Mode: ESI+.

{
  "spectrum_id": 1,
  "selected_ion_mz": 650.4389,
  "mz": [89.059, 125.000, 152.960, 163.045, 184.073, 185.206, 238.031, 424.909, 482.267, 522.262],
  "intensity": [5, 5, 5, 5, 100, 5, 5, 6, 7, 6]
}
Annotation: Likely the lipid PC 25:1;O (C33H64NO9P, [M+H]+). Estimated probability 0.81. Eluted at 149 s. CE 35.
Annotated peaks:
- 184.073 = C5H15NO4P+
- 125.000 = C2H6O4P+

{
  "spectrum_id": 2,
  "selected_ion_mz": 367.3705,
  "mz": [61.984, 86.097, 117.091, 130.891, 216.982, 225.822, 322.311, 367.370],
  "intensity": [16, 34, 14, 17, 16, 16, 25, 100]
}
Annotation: Ion formula probably C23H47N2O+. A better scan would help confirm this. Eluted at 153 s. CE 35.

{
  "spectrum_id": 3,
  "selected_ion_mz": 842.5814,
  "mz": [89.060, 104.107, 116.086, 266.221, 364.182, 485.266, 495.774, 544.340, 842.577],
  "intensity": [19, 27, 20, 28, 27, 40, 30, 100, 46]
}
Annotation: Low-mass fragments fit 104.107 C5H14NO+, 89.060 C4H9O2+. No formula scored well. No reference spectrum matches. Eluted at 146 s. CE 35.

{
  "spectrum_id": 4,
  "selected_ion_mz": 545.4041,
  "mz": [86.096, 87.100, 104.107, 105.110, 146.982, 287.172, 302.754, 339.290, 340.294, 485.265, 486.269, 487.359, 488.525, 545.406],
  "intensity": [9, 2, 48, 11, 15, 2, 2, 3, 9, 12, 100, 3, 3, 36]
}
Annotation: Ion formula probably C28H58NaO8+. Another ion of the same compound would help confirm this. Some main peaks are unassigned, so the spectrum may be mixed. Eluted at 146 s. CE 35.

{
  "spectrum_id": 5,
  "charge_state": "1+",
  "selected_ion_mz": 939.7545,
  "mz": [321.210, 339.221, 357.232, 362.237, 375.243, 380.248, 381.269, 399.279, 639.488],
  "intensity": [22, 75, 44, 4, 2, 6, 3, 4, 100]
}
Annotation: Tentatively the lipid PC 46:4 (C54H100NO8P, [M+NH4]+). A better scan would help confirm this. Estimated probability 0.60. Eluted at 148 s. CE 35.
Annotated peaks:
- 639.488 = C36H68N2O5P+
- 357.232 = C25H29N2+

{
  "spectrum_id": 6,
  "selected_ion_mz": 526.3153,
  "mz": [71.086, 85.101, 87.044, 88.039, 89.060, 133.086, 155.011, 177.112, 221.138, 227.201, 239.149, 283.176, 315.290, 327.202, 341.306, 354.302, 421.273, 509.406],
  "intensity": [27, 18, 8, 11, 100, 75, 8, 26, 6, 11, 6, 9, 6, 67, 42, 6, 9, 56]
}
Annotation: Tentatively the lipid LPS 18:0 (C24H48NO9P, [M+H]+). Estimated probability 0.51. The spectrum may be mixed. Eluted at 147 s. CE 35.
Annotated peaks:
- 421.273 = C21H42O6P+
- 354.302 = C21H40NO3+
- 341.306 = C21H41O3+
- 315.290 = C19H39O3+
- 239.149 = C10H23O6+
- 227.201 = C14H27O2+
- 221.138 = C10H21O5+
- 177.112 = C8H17O4+
- 155.011 = C3H8O5P+
- 89.060 = C4H9O2+
- 88.039 = C3H6NO2+
- 87.044 = C4H7O2+
- 85.101 = C6H13+
- 71.086 = C5H11+

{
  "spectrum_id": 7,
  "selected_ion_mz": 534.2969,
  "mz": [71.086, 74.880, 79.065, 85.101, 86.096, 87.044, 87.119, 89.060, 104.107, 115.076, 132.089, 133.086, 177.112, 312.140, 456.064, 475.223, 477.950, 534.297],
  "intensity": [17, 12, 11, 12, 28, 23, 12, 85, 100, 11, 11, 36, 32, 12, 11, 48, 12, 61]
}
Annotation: Tentatively the lipid LPC 16:0 (C24H50NO7P, [M+K]+). Another ion of the same compound would help confirm this. Estimated probability 0.64. The spectrum may be mixed. Eluted at 145 s. CE 35.
Annotated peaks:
- 534.297 = C24H50KNO7P+ (precursor)
- 475.223 = C21H41KO7P+
- 115.076 = C6H11O2+
- 104.107 = C5H14NO+
- 87.044 = C4H7O2+
- 86.096 = C5H12N+
- 85.101 = C6H13+
- 71.086 = C5H11+

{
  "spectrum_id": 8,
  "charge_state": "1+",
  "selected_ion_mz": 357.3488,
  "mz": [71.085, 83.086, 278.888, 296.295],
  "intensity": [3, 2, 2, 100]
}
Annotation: [M+H]+ of C21H44N2O2; a weak lead is 3-(hexadecanoylamino)-N,N-dimethylpropan-1-amine oxide, CCCCCCCCCCCCCCCC(=O)NCCC[N+](C)(C)[O-] or something close to it. Likely class: Fatty Acyls. Estimated probability 0.50. Eluted at 154 s. CE 35.
Possible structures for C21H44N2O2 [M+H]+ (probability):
- 3-(hexadecanoylamino)-N,N-dimethylpropan-1-amine oxide, CCCCCCCCCCCCCCCC(=O)NCCC[N+](C)(C)[O-], p=0.50
- not listed, p=0.50
Annotated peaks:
- 296.295 = C19H38NO+

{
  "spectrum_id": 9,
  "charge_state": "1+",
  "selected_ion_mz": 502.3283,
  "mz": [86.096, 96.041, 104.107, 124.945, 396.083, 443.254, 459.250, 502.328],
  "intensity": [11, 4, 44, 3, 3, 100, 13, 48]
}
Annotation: Ion C24H50NNaO6P+, likely [M+Na]+ of C24H50NO6P; structure open. Estimated probability 0.97. Eluted at 152 s. CE 35.
Annotated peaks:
- 502.328 = C24H50NNaO6P+ (precursor)
- 443.254 = C21H41NaO6P+
- 104.107 = C5H14NO+
- 86.096 = C5H12N+

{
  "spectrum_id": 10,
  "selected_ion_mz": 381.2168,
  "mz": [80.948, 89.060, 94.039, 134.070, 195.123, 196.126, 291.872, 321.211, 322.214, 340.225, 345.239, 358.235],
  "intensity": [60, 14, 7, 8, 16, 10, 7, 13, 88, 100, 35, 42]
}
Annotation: Losses from the precursor: HCl to 345.239. Low-mass fragments fit 89.060 C4H9O2+. No formula scored well. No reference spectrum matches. Eluted at 148 s. CE 35.

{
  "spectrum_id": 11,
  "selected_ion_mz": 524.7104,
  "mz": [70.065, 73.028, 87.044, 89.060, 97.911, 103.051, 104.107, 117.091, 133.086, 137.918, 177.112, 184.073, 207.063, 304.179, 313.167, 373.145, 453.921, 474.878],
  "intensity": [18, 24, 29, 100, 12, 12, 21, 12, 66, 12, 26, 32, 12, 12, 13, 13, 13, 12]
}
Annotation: Low-mass fragments fit 117.091 C6H13O2+, 104.107 C5H14NO+, 103.051 C3H7N2O2+, 89.060 C4H9O2+, 87.044 C4H7O2+, 73.028 C3H5O2+, 70.065 C4H8N+. No formula scored well. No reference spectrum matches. The spectrum may be mixed. Eluted at 153 s. CE 35.

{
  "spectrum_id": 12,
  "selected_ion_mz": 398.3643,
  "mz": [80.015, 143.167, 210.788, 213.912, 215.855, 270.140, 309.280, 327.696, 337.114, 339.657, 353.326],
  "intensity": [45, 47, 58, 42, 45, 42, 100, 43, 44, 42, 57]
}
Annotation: Ion formula probably C24H48NO3+. Some main peaks are unassigned, so the spectrum may be mixed. Eluted at 151 s. CE 35.

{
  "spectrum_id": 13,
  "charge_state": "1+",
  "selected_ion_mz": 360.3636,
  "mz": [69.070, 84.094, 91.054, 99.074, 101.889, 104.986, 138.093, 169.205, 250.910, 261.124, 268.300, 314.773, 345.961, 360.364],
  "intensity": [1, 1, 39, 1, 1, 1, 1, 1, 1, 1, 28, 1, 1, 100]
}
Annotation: [M]+ of C25H46N; probably Cetalkonium, CCCCCCCCCCCCCCCC[N+](C)(C)Cc1ccccc1 or a near isomer. Estimated probability 0.83. Eluted at 151 s. CE 35.
Possible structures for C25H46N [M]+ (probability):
- Cetalkonium, CCCCCCCCCCCCCCCC[N+](C)(C)Cc1ccccc1, p=0.34
- benzyl-ethyl-methyl-pentadecylazanium, CCCCCCCCCCCCCCC[N+](C)(CC)Cc1ccccc1, p=0.06
- not listed, p=0.60
Annotated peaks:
- 360.364 = C25H46N+ (precursor)
- 268.300 = C18H38N+
- 91.054 = C7H7+

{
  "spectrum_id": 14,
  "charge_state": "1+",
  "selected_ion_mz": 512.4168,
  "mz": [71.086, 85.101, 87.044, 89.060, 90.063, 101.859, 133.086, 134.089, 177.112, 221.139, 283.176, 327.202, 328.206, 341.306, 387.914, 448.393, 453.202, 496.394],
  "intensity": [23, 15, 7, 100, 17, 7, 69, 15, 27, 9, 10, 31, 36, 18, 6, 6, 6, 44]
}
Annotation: Ion C26H58NO8+, likely [M+NH4]+ of C26H54O8; structure open. Likely class: Organooxygen compounds. A better scan would help confirm this. Estimated probability 0.92. Eluted at 146 s. CE 35.
Possible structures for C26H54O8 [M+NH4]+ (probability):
- Dodecylheptaglycol, CCCCCCCCCCCCOCCOCCOCCOCCOCCOCCOCCO, p=0.42
- not listed, p=0.58
Annotated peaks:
- 327.202 = C14H31O8+
- 283.176 = C12H27O7+
- 221.139 = C10H21O5+
- 177.112 = C8H17O4+
- 89.060 = C4H9O2+
- 87.044 = C4H7O2+
- 85.101 = C6H13+
- 71.086 = C5H11+

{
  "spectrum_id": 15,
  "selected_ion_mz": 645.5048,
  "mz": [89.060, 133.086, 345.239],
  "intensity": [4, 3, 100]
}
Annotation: Formula candidates: C35H69N2O8+ 0.50. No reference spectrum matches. Eluted at 147 s. CE 35.

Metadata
Organism or sample type: Homo sapiens
Mass spectrometer: Obitrap ID-X Tribrid
Time: 2-10 days (fresh, pre-placement)
Method: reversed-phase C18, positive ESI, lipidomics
Decomposition stage: Fresh
Material: tibial bone
Clinical group: deceased body donor
Data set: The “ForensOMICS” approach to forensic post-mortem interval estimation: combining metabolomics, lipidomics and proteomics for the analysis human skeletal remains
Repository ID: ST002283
